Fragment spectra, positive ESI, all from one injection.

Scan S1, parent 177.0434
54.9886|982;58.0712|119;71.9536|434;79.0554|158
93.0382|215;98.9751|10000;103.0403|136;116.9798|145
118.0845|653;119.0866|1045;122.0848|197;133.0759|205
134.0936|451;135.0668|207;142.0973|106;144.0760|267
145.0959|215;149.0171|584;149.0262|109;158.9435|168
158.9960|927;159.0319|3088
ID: Likely metal adduct ion. Observed at 1109 s.

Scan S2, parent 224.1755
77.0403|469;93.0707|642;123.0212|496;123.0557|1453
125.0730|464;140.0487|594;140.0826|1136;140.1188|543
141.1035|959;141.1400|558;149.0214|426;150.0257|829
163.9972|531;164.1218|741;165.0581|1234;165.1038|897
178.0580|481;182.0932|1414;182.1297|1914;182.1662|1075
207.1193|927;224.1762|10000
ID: Mass differences fit C3H6 to 182.1297. Low-mass fragments fit 141.1400 C8H17N2+, 141.1035 C7H13N2O+, 93.0707 C7H9+. No formula scored well. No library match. Observed at 1118 s.

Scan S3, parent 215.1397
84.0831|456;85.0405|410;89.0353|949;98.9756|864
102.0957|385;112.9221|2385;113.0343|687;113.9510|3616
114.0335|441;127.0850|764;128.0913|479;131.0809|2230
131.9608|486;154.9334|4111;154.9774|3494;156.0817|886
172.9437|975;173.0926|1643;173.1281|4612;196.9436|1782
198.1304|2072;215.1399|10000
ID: Ion formula probably C10H19N2O3+. The call may need more than this one scan. Observed at 1116 s.

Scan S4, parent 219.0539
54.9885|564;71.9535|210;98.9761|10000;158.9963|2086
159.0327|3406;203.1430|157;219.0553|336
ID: Likely metal adduct ion. Observed at 1121 s.

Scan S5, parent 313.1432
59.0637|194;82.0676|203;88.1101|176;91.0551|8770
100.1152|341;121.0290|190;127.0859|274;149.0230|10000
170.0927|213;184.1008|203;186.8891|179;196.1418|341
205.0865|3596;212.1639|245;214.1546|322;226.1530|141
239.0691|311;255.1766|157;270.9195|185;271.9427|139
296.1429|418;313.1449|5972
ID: Likely Benzyl butyl phthalate, CCCCOC(=O)c1ccccc1C(=O)OCc1ccccc1 or a close isomer (C19H20O4, [M+H]+). Observed at 1106 s.
Ranked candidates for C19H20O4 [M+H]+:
Benzyl butyl phthalate, CCCCOC(=O)c1ccccc1C(=O)OCc1ccccc1 44%
none of these 56%
Peaks:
313.1449 = C19H21O4+ precursor
205.0865 = C12H13O3+
149.0230 = C8H5O3+
91.0551 = C7H7+

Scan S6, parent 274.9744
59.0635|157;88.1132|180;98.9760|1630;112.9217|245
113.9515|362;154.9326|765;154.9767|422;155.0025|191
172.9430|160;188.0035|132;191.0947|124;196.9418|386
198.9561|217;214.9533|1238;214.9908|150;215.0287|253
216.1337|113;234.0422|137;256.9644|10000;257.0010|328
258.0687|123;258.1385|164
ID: Likely inorganic or metal-containing ion. Observed at 1124 s.

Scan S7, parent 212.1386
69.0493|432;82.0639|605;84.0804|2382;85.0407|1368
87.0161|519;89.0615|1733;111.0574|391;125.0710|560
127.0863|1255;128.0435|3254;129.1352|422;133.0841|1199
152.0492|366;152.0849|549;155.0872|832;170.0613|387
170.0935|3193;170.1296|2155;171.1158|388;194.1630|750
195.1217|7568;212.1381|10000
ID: Low-mass fragments fit 85.0407 C3H5N2O+, 84.0804 C5H10N+. Often a marker: 84.0804 (lysine or pipecolate immonium); isomers are possible. No formula scored well. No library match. Observed at 1110 s.

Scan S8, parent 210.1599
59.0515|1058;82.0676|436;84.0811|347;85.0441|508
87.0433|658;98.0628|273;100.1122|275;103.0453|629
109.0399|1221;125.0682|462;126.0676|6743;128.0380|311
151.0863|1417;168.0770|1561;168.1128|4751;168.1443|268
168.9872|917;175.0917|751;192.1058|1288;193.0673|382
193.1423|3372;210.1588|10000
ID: Ion formula probably C11H20N3O+. This scan alone may not settle the call. Observed at 1110 s.

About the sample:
Sample origin: Homo sapiens
Clinical group: scleroderma with PAH
Material: plasma
Method: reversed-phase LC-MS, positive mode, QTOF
Treatment: peak exercise
Project: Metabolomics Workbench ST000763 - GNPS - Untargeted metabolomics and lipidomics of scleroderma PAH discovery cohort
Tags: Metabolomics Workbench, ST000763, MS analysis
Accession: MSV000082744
